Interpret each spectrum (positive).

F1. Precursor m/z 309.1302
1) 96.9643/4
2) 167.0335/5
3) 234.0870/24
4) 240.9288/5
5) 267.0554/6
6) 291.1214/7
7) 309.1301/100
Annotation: Tentative composition C14H22NaO6+. Observed at 137 s.
Peak assignments: m/z 167.0335 C8H7O4+; m/z 234.0870 C11H15NaO4+•; m/z 291.1214 C14H20NaO5+ (H2O lost); m/z 309.1301 precursor
Chance of each structure for C14H22O6 [M+Na]+: COc1cc(CCCO)cc(OC)c1OC(CO)CO: 13%; none of these: 87%

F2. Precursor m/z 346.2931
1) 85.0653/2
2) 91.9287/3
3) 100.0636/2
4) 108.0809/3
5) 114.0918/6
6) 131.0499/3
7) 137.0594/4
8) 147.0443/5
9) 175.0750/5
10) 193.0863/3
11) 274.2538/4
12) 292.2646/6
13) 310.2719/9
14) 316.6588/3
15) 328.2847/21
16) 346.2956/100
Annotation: Tentative composition C19H40NO4+. This scan alone may not settle the call. Observed at 144 s.
Peak assignments: m/z 85.0653 C5H9O+; m/z 108.0809 C7H10N+; m/z 114.0918 C6H12NO+; m/z 137.0594 C8H9O2+; m/z 274.2538 C19H32N+ (H8O4 lost); m/z 292.2646 C19H34NO+ (3 H2O lost); m/z 328.2847 C19H38NO3+ (H2O lost); m/z 346.2956 precursor

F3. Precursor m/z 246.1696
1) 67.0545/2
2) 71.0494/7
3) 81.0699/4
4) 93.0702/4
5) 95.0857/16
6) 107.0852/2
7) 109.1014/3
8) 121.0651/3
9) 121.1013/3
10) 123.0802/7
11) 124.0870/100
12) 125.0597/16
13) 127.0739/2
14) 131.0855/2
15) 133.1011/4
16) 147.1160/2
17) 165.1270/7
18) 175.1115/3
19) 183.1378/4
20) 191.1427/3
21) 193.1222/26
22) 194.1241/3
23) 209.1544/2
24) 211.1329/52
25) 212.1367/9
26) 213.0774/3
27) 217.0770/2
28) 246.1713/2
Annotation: Likely formula C12H20O4 ([M+NH4]+, ion C12H24NO4+). Observed at 144 s.
Peak assignments: m/z 71.0494 C4H7O+; m/z 81.0699 C6H9+; m/z 95.0857 C7H11+; m/z 123.0802 C8H11O+; m/z 125.0597 C7H9O2+; m/z 133.1011 C10H13+; m/z 165.1270 C11H17O+ (CH7NO3 lost); m/z 193.1222 C12H17O2+ (2 H2O + NH3 lost); m/z 211.1329 C12H19O3+ (H2O + NH3 lost); m/z 246.1713 precursor

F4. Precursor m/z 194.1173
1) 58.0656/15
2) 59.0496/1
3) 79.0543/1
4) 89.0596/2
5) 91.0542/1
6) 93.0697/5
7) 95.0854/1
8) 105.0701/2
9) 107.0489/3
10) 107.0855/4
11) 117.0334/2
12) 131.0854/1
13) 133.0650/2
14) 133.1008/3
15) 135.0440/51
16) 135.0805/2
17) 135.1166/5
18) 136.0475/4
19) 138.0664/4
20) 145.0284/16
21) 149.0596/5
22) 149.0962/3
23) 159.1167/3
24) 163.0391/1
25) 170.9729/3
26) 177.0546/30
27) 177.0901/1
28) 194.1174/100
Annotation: Tentative composition C11H16NO2+. Observed at 148 s.
Peak assignments: m/z 58.0656 C3H8N+; m/z 93.0697 C7H9+; m/z 107.0489 C7H7O+ (C4H9NO lost); m/z 107.0855 C8H11+ (C3H5NO2 lost); m/z 117.0334 C8H5O+ (C3H11NO lost); m/z 133.1008 C10H13+ (CH3NO2 lost); m/z 135.0440 C8H7O2+ (C3H9N lost); m/z 135.0805 C9H11O+ (C2H5NO lost); m/z 135.1166 C10H15+ (CHNO2 lost); m/z 149.0596 C9H9O2+ (C2H7N lost); m/z 149.0962 C10H13O+ (CH3NO lost); m/z 194.1174 precursor
Chance of each structure for C11H16NO2 [M]+: (4-carboxyphenyl)methyl-trimethylazanium, C[N+](C)(C)Cc1ccc(C(=O)O)cc1: 16%; none of these: 84%

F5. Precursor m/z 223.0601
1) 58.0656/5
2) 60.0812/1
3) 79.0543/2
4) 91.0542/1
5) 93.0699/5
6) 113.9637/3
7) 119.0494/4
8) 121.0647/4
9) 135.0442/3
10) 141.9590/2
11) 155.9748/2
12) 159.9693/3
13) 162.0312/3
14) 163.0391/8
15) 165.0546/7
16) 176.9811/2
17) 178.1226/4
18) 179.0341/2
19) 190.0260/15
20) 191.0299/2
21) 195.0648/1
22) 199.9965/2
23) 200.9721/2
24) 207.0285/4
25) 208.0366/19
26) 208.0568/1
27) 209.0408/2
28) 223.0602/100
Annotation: [M+H]+ of C11H10O5; a weak lead is Isofraxidin, COc1cc2ccc(=O)oc2c(OC)c1O or something close to it. Observed at 154 s.
Peak assignments: m/z 79.0543 C6H7+; m/z 91.0542 C7H7+; m/z 93.0699 C7H9+; m/z 119.0494 C8H7O+; m/z 121.0647 C8H9O+; m/z 135.0442 C8H7O2+ (C3H4O3 lost); m/z 162.0312 C9H6O3+•; m/z 163.0391 C9H7O3+ (C2H4O2 lost); m/z 165.0546 C9H9O3+ (C2H2O2 lost); m/z 179.0341 C9H7O4+ (C2H4O lost); m/z 190.0260 C10H6O4+•; m/z 195.0648 C10H11O4+ (CO lost); m/z 207.0285 C10H7O5+ (CH4 lost); m/z 208.0366 C10H8O5+•; m/z 223.0602 precursor

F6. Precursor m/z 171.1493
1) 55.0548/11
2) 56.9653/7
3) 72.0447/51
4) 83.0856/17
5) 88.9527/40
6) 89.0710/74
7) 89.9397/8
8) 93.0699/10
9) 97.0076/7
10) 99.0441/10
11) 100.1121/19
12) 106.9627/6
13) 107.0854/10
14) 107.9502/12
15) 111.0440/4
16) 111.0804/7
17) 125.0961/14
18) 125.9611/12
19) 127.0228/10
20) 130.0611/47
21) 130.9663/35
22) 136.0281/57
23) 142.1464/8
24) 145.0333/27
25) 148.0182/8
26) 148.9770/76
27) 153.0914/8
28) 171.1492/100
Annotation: [M+H]+ of C9H18N2O; best candidate, uncertain: 3-Cyclohexyl-1,1-dimethylurea, CN(C)C(=O)NC1CCCCC1. Much of the strong signal is not assigned to this ion. Observed at 159 s.

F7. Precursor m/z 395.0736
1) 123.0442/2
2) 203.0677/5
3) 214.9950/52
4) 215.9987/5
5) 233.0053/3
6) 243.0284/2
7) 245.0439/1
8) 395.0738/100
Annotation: Tentative composition C19H16NaO8+. Observed at 168 s.
Peak assignments: m/z 233.0053 C9H6NaO6+; m/z 395.0738 precursor

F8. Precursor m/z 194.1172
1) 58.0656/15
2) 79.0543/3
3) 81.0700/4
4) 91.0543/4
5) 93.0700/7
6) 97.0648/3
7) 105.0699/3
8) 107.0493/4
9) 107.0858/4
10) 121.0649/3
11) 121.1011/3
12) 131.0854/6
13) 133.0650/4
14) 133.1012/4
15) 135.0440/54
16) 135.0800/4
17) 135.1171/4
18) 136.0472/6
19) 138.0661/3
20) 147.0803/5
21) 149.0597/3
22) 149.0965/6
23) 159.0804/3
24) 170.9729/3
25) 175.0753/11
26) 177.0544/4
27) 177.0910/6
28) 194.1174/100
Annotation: Likely formula C11H15NO2 ([M+H]+, ion C11H16NO2+). Observed at 170 s.
Peak assignments: m/z 58.0656 C3H8N+; m/z 79.0543 C6H7+; m/z 81.0700 C6H9+; m/z 91.0543 C7H7+; m/z 93.0700 C7H9+; m/z 97.0648 C6H9O+ (C5H7NO lost); m/z 105.0699 C8H9+ (C3H7NO2 lost); m/z 107.0493 C7H7O+ (C4H9NO lost); m/z 107.0858 C8H11+ (C3H5NO2 lost); m/z 121.0649 C8H9O+ (C3H7NO lost); m/z 121.1011 C9H13+ (C2H3NO2 lost); m/z 131.0854 C10H11+ (CH5NO2 lost); m/z 133.0650 C9H9O+ (C2H7NO lost); m/z 133.1012 C10H13+ (CH3NO2 lost); m/z 135.0440 C8H7O2+ (C3H9N lost); m/z 135.0800 C9H11O+ (C2H5NO lost); m/z 135.1171 C10H15+ (CHNO2 lost); m/z 147.0803 C10H11O+ (CH5NO lost); m/z 149.0597 C9H9O2+ (C2H7N lost); m/z 149.0965 C10H13O+ (CH3NO lost); m/z 159.0804 C11H11O+ (H2O + NH3 lost); m/z 177.0910 C11H13O2+ (NH3 lost); m/z 194.1174 precursor

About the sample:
Source: Mus musculus
Instrument: Q Exactive
Study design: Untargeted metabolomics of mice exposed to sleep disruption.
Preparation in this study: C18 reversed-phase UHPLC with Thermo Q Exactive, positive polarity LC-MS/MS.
Treatment: sleep disruption (group not specified)
Strain: C57BL/6N
Method: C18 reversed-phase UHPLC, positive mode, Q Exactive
Title: ONR MouseStudy
MassIVE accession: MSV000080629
